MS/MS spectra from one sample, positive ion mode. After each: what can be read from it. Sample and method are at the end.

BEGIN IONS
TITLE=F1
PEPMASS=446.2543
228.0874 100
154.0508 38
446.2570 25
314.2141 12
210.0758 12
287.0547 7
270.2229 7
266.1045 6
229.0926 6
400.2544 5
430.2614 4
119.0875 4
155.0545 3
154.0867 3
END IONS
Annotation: Precursor loses C5H8O4 to 314.2141. Small ions: 154.0508 C7H8NO3+. RT = 310 s

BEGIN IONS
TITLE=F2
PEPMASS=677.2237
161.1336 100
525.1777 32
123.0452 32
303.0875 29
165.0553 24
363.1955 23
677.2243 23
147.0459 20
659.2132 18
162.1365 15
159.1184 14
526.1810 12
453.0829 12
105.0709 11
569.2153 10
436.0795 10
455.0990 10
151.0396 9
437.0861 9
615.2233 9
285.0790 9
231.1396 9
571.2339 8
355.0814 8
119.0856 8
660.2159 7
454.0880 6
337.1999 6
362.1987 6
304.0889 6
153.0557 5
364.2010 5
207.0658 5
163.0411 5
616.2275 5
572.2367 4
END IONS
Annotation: Precursor loses H2O to 659.2132. Small ions: 161.1336 C12H17+, 159.1184 C12H15+, 153.0557 C8H9O3+, 123.0452 C7H7O2+, 119.0856 C9H11+, 105.0709 C8H9+. RT = 333 s

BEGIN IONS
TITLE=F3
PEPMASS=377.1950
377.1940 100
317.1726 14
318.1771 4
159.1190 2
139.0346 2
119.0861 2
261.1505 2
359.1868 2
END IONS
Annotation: The ion is C19H30NaO6+. A better scan would help confirm this. RT = 343 s

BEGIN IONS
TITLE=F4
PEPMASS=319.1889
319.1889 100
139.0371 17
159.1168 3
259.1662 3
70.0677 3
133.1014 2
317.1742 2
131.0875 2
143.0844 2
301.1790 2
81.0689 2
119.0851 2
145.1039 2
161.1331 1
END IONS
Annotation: Best ion formula, uncertain: C17H28NaO4+. RT = 344 s.
Peak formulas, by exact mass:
- 133.1014: C10H13+
- 139.0371: C5H8NaO3+
- 161.1331: C12H17+
- 301.1790: C17H26NaO3+ (loss of H2O)
- 319.1889: C17H28NaO4+ (precursor)

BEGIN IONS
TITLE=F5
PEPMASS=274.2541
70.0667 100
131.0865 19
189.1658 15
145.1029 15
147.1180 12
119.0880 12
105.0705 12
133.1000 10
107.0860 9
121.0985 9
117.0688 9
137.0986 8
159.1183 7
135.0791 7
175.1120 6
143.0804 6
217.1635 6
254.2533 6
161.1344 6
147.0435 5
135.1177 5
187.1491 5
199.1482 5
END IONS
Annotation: Best ion formula, uncertain: C19H32N+. Some main peaks are unassigned, so the spectrum may be mixed. RT = 360 s

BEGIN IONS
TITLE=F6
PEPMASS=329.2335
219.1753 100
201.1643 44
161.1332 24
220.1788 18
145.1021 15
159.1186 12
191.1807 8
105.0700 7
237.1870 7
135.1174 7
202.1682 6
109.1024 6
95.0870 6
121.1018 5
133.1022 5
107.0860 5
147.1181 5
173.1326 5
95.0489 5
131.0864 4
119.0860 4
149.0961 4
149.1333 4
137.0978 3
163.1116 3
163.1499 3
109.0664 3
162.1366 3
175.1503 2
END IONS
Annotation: Likely formula C18H32O5 ([M+H]+, ion C18H33O5+). RT = 382 s.
Peak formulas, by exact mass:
- 95.0489: C6H7O+
- 95.0870: C7H11+
- 105.0700: C8H9+
- 107.0860: C8H11+
- 109.1024: C8H13+
- 119.0860: C9H11+
- 121.1018: C9H13+
- 131.0864: C10H11+
- 133.1022: C10H13+
- 135.1174: C10H15+
- 145.1021: C11H13+
- 147.1181: C11H15+
- 159.1186: C12H15+
- 161.1332: C12H17+
- 173.1326: C13H17+
- 191.1807: C14H23+
- 201.1643: C15H21+
- 219.1753: C15H23O+
- 237.1870: C15H25O2+ (loss of C3H8O3)

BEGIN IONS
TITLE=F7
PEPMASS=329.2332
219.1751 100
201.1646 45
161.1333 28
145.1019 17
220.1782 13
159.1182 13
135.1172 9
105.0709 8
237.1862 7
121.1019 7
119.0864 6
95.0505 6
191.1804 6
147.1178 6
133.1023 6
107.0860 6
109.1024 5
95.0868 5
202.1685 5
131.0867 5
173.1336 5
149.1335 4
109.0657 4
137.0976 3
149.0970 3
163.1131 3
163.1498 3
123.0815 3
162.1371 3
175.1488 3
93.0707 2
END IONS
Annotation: Likely formula C18H32O5 ([M+H]+, ion C18H33O5+). RT = 385 s.
Peak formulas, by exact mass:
- 95.0505: C6H7O+
- 95.0868: C7H11+
- 105.0709: C8H9+
- 107.0860: C8H11+
- 109.1024: C8H13+
- 119.0864: C9H11+
- 121.1019: C9H13+
- 131.0867: C10H11+
- 133.1023: C10H13+
- 135.1172: C10H15+
- 145.1019: C11H13+
- 147.1178: C11H15+
- 159.1182: C12H15+
- 161.1333: C12H17+
- 173.1336: C13H17+
- 191.1804: C14H23+
- 201.1646: C15H21+
- 219.1751: C15H23O+
- 237.1862: C15H25O2+ (loss of C3H8O3)

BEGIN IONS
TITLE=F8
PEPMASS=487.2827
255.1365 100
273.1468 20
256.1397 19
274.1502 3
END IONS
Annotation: Best ion formula, uncertain: C30H40NaO4+. RT = 390 s.
Peak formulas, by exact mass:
- 255.1365: C15H20NaO2+
- 273.1468: C15H22NaO3+

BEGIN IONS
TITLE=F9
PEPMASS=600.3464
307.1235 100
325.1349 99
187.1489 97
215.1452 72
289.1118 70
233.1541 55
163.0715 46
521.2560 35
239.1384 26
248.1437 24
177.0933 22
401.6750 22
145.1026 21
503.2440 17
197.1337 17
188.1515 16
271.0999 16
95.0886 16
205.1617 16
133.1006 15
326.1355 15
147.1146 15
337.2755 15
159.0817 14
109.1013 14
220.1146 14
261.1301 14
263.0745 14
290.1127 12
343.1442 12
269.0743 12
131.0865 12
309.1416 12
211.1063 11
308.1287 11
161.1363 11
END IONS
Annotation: Small ions: 145.1026 C11H13+, 131.0865 C10H11+, 109.1013 C8H13+. RT = 392 s

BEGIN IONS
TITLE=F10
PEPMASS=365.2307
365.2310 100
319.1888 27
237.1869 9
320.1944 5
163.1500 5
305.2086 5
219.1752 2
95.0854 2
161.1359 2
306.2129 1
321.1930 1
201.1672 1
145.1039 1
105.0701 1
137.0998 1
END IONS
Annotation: Precursor loses C2H6O to 319.1888. Small ions: 163.1500 C12H19+, 95.0854 C7H11+. Formula candidates: C19H34NaO5+ 0.08. RT = 409 s

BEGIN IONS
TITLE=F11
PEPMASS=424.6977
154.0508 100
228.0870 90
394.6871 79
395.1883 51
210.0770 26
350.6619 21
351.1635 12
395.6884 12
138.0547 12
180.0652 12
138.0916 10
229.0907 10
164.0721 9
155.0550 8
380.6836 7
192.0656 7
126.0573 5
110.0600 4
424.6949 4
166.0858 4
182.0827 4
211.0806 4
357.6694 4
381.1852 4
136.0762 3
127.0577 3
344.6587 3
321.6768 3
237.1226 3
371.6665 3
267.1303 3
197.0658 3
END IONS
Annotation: Precursor loses CH2O to 394.6871. Small ions: 154.0508 C7H8NO3+. RT = 410 s

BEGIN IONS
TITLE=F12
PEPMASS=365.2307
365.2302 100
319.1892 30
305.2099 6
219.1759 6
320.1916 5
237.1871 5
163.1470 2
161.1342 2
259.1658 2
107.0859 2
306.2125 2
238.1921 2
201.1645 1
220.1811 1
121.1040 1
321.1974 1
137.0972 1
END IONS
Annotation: Precursor loses C2H6O to 319.1892, C2H4O2 to 305.2099. Small ions: 161.1342 C12H17+, 107.0859 C8H11+. RT = 410 s

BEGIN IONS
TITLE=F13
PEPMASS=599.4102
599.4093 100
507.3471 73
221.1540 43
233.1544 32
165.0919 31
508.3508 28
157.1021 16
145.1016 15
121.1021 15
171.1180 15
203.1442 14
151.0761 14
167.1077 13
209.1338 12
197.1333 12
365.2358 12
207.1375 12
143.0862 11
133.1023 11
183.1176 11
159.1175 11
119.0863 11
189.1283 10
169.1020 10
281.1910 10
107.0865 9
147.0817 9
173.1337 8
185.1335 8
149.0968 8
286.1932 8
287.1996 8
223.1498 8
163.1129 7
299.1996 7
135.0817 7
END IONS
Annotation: Small ions: 173.1337 C13H17+, 171.1180 C13H15+, 169.1020 C13H13+, 163.1129 C11H15O+, 159.1175 C12H15+, 157.1021 C12H13+, 145.1016 C11H13+, 143.0862 C11H11+, 135.0817 C9H11O+, 133.1023 C10H13+, 121.1021 C9H13+, 119.0863 C9H11+, 107.0865 C8H11+. RT = 413 s

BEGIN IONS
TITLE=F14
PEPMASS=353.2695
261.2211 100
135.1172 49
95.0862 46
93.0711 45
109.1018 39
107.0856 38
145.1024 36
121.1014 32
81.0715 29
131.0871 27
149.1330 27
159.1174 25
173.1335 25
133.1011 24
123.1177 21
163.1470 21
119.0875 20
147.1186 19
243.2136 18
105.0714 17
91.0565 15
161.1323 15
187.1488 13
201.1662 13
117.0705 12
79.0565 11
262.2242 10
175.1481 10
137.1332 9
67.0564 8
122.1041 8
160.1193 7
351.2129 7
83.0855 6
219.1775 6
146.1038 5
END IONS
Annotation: The ion is C21H37O4+. Likely class: Fatty Acyls. RT = 413 s.
Peak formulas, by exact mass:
- 83.0855: C6H11+
- 93.0711: C7H9+
- 95.0862: C7H11+
- 105.0714: C8H9+
- 107.0856: C8H11+
- 109.1018: C8H13+
- 117.0705: C9H9+
- 121.1014: C9H13+
- 123.1177: C9H15+
- 131.0871: C10H11+
- 133.1011: C10H13+
- 135.1172: C10H15+
- 137.1332: C10H17+
- 145.1024: C11H13+
- 147.1186: C11H15+
- 149.1330: C11H17+
- 159.1174: C12H15+
- 173.1335: C13H17+
- 187.1488: C14H19+

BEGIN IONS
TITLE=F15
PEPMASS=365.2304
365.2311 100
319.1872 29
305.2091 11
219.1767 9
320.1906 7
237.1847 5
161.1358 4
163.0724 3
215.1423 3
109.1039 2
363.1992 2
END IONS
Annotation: Precursor loses C2H4O2 to 305.2091. Formula candidates: C16H33N2O7+ 0.08. RT = 414 s

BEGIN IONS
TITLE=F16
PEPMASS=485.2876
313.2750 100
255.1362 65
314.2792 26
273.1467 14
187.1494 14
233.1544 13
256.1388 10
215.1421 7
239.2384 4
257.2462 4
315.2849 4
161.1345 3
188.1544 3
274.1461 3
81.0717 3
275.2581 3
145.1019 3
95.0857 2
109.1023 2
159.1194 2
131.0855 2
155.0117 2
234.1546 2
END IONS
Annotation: Tentatively the lipid LPG 16:0 (C22H45O9P, [M+H]+). RT = 419 s.
Peak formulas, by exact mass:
- 187.1494: C14H19+
- 233.1544: C15H21O2+
- 255.1362: C10H24O5P+
- 273.1467: C10H26O6P+
- 313.2750: C19H37O3+

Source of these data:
Source given for the study: food metagenome
Mass spectrometer: maXis
Extract: ethanol-water
Method: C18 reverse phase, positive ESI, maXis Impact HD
Material: food
Dataset: GFOP - Food - Plate1-26;28
Keywords: Food, Global FoodOmics, GFOP, Beverage
Accession: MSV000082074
